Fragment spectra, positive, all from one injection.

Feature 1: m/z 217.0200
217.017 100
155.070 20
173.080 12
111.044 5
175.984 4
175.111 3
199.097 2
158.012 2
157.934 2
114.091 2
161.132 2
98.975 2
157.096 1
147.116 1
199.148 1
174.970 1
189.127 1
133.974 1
No confident match or formula. Eluted at 4903 s.

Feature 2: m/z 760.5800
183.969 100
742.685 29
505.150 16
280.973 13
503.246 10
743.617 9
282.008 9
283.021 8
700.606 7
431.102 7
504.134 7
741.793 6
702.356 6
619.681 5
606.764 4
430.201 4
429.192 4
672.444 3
Best ion formula, uncertain: C42H83NO8P+. A better scan would help confirm this. Much of the strong signal is not assigned to this ion. Eluted at 4906 s.

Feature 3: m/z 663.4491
495.263 100 C30H40O4P+
551.325 62 C34H48O4P+
607.388 15 C38H56O4P+ loss of C4H8
439.201 14 C26H32O4P+
Likely Tris(2,4-di-tert-butylphenyl)phosphate, CC(C)(C)c1ccc(OP(=O)(Oc2ccc(C(C)(C)C)cc2C(C)(C)C)Oc2ccc(C(C)(C)C)cc2C(C)(C)C)c(C(C)(C)C)c1 (C42H63O4P, [M+H]+). Likely class: Organic phosphoric acids and derivatives. Eluted at 4909 s.
Structure candidates for C42H63O4P [M+H]+, most likely first: Tris(2,4-di-tert-butylphenyl)phosphate, CC(C)(C)c1ccc(OP(=O)(Oc2ccc(C(C)(C)C)cc2C(C)(C)C)Oc2ccc(C(C)(C)C)cc2C(C)(C)C)c(C(C)(C)C)c1 (0.80); tris(3,5-ditert-butylphenyl) phosphate, CC(C)(C)c1cc(OP(=O)(Oc2cc(C(C)(C)C)cc(C(C)(C)C)c2)Oc2cc(C(C)(C)C)cc(C(C)(C)C)c2)cc(C(C)(C)C)c1 (0.04); something else (0.16)

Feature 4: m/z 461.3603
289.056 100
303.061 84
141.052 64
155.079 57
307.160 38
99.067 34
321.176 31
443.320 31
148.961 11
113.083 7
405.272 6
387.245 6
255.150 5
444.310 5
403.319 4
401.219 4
Best ion formula, uncertain: C29H49O4+. A better scan would help confirm this. Much of the strong signal is not assigned to this ion. Eluted at 4926 s.

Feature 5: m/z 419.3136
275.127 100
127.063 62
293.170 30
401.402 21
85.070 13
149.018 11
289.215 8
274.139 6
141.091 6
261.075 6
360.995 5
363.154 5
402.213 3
Best ion formula, uncertain: C26H43O4+. A better scan would help confirm this. Much of the strong signal is not assigned to this ion. Eluted at 4927 s.

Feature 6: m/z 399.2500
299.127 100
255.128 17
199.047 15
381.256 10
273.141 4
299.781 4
Composition C18H40O7P+; not identified further. A better scan would help confirm this. Eluted at 4938 s.

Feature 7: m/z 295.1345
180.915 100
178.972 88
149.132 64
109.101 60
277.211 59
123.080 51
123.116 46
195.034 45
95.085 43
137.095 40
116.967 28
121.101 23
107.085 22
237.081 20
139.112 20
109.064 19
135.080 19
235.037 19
Low-mass fragments fit 149.132 C11H17+, 137.095 C9H13O+, 135.080 C9H11O+, 123.116 C9H15+, 123.080 C8H11O+, 109.101 C8H13+, 109.064 C7H9O+, 107.085 C8H11+, 95.085 C7H11+. Eluted at 4941 s.

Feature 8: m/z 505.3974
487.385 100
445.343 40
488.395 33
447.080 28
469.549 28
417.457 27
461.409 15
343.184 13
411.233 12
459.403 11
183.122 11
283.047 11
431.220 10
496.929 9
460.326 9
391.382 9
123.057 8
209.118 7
Best ion formula, uncertain: C30H53N2O4+. Eluted at 4955 s.

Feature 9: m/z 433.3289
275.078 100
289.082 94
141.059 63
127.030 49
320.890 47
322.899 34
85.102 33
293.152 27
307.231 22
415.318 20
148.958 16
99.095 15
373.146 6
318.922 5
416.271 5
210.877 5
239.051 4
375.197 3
Best ion formula, uncertain: C27H45O4+. A better scan would help confirm this. Much of the strong signal is not assigned to this ion. Eluted at 4956 s.

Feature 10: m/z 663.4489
495.264 100 C30H40O4P+
551.326 64 C34H48O4P+
607.389 15 C38H56O4P+ loss of C4H8
439.202 14 C26H32O4P+
427.062 3
Likely Tris(2,4-di-tert-butylphenyl)phosphate, CC(C)(C)c1ccc(OP(=O)(Oc2ccc(C(C)(C)C)cc2C(C)(C)C)Oc2ccc(C(C)(C)C)cc2C(C)(C)C)c(C(C)(C)C)c1 (C42H63O4P, [M+H]+). Likely class: Organic phosphoric acids and derivatives. Eluted at 4970 s.
Structure candidates for C42H63O4P [M+H]+, most likely first: Tris(2,4-di-tert-butylphenyl)phosphate, CC(C)(C)c1ccc(OP(=O)(Oc2ccc(C(C)(C)C)cc2C(C)(C)C)Oc2ccc(C(C)(C)C)cc2C(C)(C)C)c(C(C)(C)C)c1 (0.80); tris(3,5-ditert-butylphenyl) phosphate, CC(C)(C)c1cc(OP(=O)(Oc2cc(C(C)(C)C)cc(C(C)(C)C)c2)Oc2cc(C(C)(C)C)cc(C(C)(C)C)c2)cc(C(C)(C)C)c1 (0.04); something else (0.16)

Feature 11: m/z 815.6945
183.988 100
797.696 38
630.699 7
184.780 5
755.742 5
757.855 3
Best ion formula, uncertain: C47H96N2O6P+. A better scan would help confirm this. Eluted at 4972 s.

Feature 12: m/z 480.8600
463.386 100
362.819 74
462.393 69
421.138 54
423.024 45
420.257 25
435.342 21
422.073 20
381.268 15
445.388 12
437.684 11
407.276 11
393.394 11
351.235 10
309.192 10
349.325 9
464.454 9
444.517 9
Reads as inorganic or metal-containing ion. A better scan would help confirm this. Eluted at 4982 s.

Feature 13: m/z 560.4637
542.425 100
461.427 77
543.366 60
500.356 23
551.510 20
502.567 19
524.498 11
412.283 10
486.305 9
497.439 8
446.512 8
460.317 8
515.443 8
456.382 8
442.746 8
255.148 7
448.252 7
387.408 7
Best ion formula, uncertain: C35H62NO4+. A better scan would help confirm this. Much of the strong signal is not assigned to this ion. Eluted at 4991 s.

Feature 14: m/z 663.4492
495.263 100 C30H40O4P+
551.326 61 C34H48O4P+
607.388 15 C38H56O4P+ loss of C4H8
439.201 13 C26H32O4P+
427.061 3
Likely Tris(2,4-di-tert-butylphenyl)phosphate, CC(C)(C)c1ccc(OP(=O)(Oc2ccc(C(C)(C)C)cc2C(C)(C)C)Oc2ccc(C(C)(C)C)cc2C(C)(C)C)c(C(C)(C)C)c1 (C42H63O4P, [M+H]+). Likely class: Organic phosphoric acids and derivatives. Eluted at 5032 s.
Structure candidates for C42H63O4P [M+H]+, most likely first: Tris(2,4-di-tert-butylphenyl)phosphate, CC(C)(C)c1ccc(OP(=O)(Oc2ccc(C(C)(C)C)cc2C(C)(C)C)Oc2ccc(C(C)(C)C)cc2C(C)(C)C)c(C(C)(C)C)c1 (0.80); tris(3,5-ditert-butylphenyl) phosphate, CC(C)(C)c1cc(OP(=O)(Oc2cc(C(C)(C)C)cc(C(C)(C)C)c2)Oc2cc(C(C)(C)C)cc(C(C)(C)C)c2)cc(C(C)(C)C)c1 (0.04); something else (0.16)

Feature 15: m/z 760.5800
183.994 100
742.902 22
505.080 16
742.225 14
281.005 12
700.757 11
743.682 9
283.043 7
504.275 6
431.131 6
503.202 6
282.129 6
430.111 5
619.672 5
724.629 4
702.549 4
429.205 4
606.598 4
Likely the lipid PC 34:1 (C42H82NO8P, [M+H]+). Eluted at 5046 s.

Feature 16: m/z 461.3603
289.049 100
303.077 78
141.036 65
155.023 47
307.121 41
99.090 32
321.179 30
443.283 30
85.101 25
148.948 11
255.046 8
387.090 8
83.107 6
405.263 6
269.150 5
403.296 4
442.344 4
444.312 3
Best ion formula, uncertain: C29H49O4+. A better scan would help confirm this. Much of the strong signal is not assigned to this ion. Eluted at 5050 s.

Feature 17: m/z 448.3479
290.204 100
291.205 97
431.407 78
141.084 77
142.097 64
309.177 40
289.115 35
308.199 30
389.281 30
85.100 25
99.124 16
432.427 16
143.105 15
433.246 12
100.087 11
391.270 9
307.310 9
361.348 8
Low-mass fragments fit 142.097 C6H12N3O+, 100.087 C4H10N3+, 85.100 C6H13+. Eluted at 5052 s.

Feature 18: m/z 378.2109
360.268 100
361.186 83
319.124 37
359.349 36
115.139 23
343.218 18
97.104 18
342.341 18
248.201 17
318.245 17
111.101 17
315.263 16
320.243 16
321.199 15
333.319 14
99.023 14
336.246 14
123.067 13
Neutral losses: NH3 to 361.186. Eluted at 5058 s.

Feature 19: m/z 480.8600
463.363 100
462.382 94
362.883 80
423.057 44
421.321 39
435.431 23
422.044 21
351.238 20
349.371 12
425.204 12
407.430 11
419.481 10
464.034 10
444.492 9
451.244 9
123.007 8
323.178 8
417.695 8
Reads as inorganic or metal-containing ion. A better scan would help confirm this. Eluted at 5060 s.

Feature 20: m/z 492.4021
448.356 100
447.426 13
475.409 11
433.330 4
Best ion formula, uncertain: C30H54NO4+. A better scan would help confirm this. Eluted at 5073 s.

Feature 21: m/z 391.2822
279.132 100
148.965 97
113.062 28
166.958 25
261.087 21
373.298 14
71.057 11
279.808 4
Best ion formula, uncertain: C24H39O4+. A better scan would help confirm this. Much of the strong signal is not assigned to this ion. Eluted at 5081 s.

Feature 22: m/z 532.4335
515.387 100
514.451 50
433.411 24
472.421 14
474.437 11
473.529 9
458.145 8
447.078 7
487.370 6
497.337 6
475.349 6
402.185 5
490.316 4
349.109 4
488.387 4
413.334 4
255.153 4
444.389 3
Best ion formula, uncertain: C33H58NO4+. A better scan would help confirm this. Much of the strong signal is not assigned to this ion. Eluted at 5099 s.

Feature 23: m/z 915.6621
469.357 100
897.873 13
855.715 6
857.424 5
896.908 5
Best ion formula, uncertain: C56H92NaO8+. A better scan would help confirm this. Much of the strong signal is not assigned to this ion. Eluted at 5109 s.

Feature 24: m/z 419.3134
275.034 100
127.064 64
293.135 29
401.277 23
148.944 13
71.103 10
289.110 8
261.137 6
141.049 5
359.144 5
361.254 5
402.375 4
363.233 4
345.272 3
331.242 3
Best ion formula, uncertain: C26H43O4+. A better scan would help confirm this. Much of the strong signal is not assigned to this ion. Eluted at 5113 s.

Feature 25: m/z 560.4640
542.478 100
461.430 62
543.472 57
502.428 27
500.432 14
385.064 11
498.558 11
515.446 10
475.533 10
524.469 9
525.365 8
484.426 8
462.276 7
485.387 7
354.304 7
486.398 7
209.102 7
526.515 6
Best ion formula, uncertain: C35H62NO4+. A better scan would help confirm this. Much of the strong signal is not assigned to this ion. Eluted at 5115 s.

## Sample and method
Source: Mus musculus
Acquired on: LTQ Orbitrap Velos
Study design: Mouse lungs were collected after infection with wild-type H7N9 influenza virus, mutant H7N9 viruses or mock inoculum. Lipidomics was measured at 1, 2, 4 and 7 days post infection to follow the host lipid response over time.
Material: lung
Time: 2 days
Method: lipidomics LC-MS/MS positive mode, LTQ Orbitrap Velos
Study: Mouse lung lipidome response to a wild type infectious clone of H7N9 Influenza virus and mutants
